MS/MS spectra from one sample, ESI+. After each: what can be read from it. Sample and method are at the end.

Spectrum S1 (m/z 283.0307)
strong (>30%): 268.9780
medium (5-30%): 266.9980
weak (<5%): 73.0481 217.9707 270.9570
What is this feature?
Reads as inorganic or metal-containing ion. It comes off at 14.4 min.

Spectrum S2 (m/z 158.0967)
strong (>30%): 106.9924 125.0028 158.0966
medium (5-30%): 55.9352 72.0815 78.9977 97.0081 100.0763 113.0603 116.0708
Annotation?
Unassigned. It comes off at 14.4 min.

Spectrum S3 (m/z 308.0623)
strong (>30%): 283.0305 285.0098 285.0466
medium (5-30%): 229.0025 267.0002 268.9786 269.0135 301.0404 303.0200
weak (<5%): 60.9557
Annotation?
Reads as metal adduct ion. It comes off at 14.4 min.

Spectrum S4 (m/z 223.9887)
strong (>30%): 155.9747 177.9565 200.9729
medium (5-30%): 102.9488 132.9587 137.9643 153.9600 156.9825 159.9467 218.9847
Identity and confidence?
Reads as inorganic or metal-containing ion. It comes off at 14.5 min.

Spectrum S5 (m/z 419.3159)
strong (>30%): 57.0707 [C4H9+] 71.0862 [C5H11+] 85.1018 [C6H13+] 149.0236 [C8H5O3+]
weak (<5%): 110.8750 170.9185 303.3306 308.6940 335.3024 344.3304
Annotation?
Likely formula C26H42O4 ([M+H]+, ion C26H43O4+). It comes off at 14.5 min.
Possible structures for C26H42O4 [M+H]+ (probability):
  Diisononyl phthalate, CC(C)CCCCCCOC(=O)c1ccccc1C(=O)OCCCCCCC(C)C: 30%
  Bis(3,5,5-trimethylhexyl) phthalate, CC(CCOC(=O)c1ccccc1C(=O)OCCC(C)CC(C)(C)C)CC(C)(C)C: 5%
  bis(2,4-dimethylheptyl) benzene-1,2-dicarboxylate, CCCC(C)CC(C)COC(=O)c1ccccc1C(=O)OCC(C)CC(C)CCC: 3%
  not listed: 62%

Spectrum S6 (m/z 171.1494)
strong (>30%): 72.0451 [C3H6NO+] 89.0715 [C3H9N2O+] 171.1493 [C9H19N2O+ precursor]
medium (5-30%): 55.0550 [C4H7+] 83.0861 [C6H11+] 111.0919 [C6H11N2+] 113.1074 [C6H13N2+] 116.9726
weak (<5%): 69.0706 100.1123 [C6H14N+]
Annotation?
Likely formula C9H18N2O ([M+H]+, ion C9H19N2O+). It comes off at 14.5 min.
Possible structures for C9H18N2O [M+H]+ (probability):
  3-Cyclohexyl-1,1-dimethylurea, CN(C)C(=O)NC1CCCCC1: 14%
  not listed: 86%

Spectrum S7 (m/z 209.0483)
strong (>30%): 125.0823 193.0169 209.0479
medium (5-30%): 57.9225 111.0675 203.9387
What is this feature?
Reads as inorganic or metal-containing ion. This scan alone may not settle the call. It comes off at 14.5 min.

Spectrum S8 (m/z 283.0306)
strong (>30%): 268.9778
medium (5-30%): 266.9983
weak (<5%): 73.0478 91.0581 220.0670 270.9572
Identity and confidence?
Reads as inorganic or metal-containing ion. It comes off at 14.5 min.

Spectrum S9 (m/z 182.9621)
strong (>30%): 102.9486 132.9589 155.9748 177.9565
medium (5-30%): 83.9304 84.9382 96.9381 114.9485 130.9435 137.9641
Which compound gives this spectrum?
Reads as inorganic or metal-containing ion. It comes off at 14.5 min.

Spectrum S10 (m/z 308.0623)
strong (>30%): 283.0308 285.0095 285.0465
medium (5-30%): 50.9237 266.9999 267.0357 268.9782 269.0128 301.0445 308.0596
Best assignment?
Reads as metal adduct ion. It comes off at 14.5 min.

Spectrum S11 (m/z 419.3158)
strong (>30%): 57.0707 [C4H9+] 71.0862 [C5H11+] 85.1018 [C6H13+] 149.0235 [C8H5O3+]
medium (5-30%): 303.3178
weak (<5%): 91.0660 127.1488
Annotation?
Likely formula C26H42O4 ([M+H]+, ion C26H43O4+). It comes off at 14.6 min.
Possible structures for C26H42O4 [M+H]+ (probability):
  Diisononyl phthalate, CC(C)CCCCCCOC(=O)c1ccccc1C(=O)OCCCCCCC(C)C: 30%
  Bis(3,5,5-trimethylhexyl) phthalate, CC(CCOC(=O)c1ccccc1C(=O)OCCC(C)CC(C)(C)C)CC(C)(C)C: 5%
  bis(2,4-dimethylheptyl) benzene-1,2-dicarboxylate, CCCC(C)CC(C)COC(=O)c1ccccc1C(=O)OCC(C)CC(C)CCC: 3%
  not listed: 62%

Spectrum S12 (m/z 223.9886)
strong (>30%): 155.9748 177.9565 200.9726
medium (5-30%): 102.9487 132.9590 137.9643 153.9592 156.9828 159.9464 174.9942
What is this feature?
Reads as inorganic or metal-containing ion. It comes off at 14.6 min.

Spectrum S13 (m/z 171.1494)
strong (>30%): 72.0451 [C3H6NO+] 89.0715 [C3H9N2O+] 171.1494 [C9H19N2O+ precursor]
medium (5-30%): 55.0550 [C4H7+] 83.0861 [C6H11+] 100.1128 [C6H14N+] 113.1075 [C6H13N2+]
weak (<5%): 72.0814 [C4H10N+] 111.0920 [C6H11N2+] 116.9723
Which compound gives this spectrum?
Likely formula C9H18N2O ([M+H]+, ion C9H19N2O+). It comes off at 14.6 min.
Possible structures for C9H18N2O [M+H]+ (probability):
  3-Cyclohexyl-1,1-dimethylurea, CN(C)C(=O)NC1CCCCC1: 14%
  not listed: 86%

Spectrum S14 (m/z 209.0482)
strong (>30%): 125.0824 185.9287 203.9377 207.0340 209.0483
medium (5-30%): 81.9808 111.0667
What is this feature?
Reads as inorganic or metal-containing ion. This scan alone may not settle the call. It comes off at 14.6 min.

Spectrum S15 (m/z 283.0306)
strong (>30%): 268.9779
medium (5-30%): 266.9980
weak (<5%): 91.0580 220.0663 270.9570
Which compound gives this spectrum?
Reads as inorganic or metal-containing ion. It comes off at 14.6 min.

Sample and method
Source given for the study: environmental samples
Mass spectrometer: Q Exactive HF
Study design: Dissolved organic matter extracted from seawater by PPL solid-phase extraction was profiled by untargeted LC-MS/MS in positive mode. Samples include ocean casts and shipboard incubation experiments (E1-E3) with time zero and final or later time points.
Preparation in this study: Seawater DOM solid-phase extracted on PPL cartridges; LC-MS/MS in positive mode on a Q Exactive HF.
Material: seawater dissolved organic matter
Method: LC-MS/MS positive mode, Q Exactive HF
Setting: ocean cast 12
Extract: PPL solid-phase extraction
Data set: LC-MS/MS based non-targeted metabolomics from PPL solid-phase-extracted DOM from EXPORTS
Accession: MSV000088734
